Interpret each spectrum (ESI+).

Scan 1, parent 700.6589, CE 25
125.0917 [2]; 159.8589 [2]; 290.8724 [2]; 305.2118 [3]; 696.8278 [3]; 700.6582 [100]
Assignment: Composition C44H87NNaO3+; not identified further. This ion alone may not settle the call. It comes off at 858 s.

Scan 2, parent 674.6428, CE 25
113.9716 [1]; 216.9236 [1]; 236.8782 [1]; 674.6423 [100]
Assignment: Composition C42H85NNaO3+; not identified further. This ion alone may not settle the call. It comes off at 860 s.

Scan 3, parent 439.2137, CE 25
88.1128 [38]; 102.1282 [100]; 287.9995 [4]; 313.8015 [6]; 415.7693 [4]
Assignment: Fragments with one fitting formula: 102.1282 C6H16N+, 88.1128 C5H14N+. No confident formula. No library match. It comes off at 860 s.

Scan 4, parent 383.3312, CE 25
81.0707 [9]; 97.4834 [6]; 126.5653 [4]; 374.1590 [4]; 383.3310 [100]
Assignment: Composition C27H43O+; not identified further. A better scan would help confirm this. It comes off at 859 s.

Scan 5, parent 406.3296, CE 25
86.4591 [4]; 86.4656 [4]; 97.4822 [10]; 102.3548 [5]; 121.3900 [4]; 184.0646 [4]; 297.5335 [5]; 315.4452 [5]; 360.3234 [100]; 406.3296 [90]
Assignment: Best ion formula, uncertain: C23H45NNaO3+. A better scan would help confirm this. It comes off at 857 s.

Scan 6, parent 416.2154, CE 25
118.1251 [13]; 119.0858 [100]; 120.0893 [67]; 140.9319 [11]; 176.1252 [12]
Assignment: Composition C24H31O6+; not identified further. What was isolated is the M+1 isotope of that ion. It comes off at 858 s.

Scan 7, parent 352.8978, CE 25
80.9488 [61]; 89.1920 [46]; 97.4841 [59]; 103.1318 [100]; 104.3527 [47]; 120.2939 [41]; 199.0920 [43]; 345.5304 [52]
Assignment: Reads as salt cluster ion (C4O4ClF6Na4+). A better scan would help confirm this. The spectrum may be mixed. It comes off at 860 s.

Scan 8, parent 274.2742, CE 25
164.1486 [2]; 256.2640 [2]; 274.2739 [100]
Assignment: Best ion formula, uncertain: C16H36NO2+. A better scan would help confirm this. It comes off at 858 s.
Annotated peaks: 256.2640 = C16H34NO+ loss of H2O | 274.2739 = C16H36NO2+ precursor

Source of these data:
Organism or sample type: Homo sapiens
MS platform: Thermo Q Exactive Orbitrap
Run details: blank or medium control
Method: positive ion mode
Material: renal cancer cells
Strain: RCC4
Genotype: control shRNA (shNC)
Extract: methanol-chloroform lipid extraction
Medium: DMEM with 10% fetal bovine serum
Dataset: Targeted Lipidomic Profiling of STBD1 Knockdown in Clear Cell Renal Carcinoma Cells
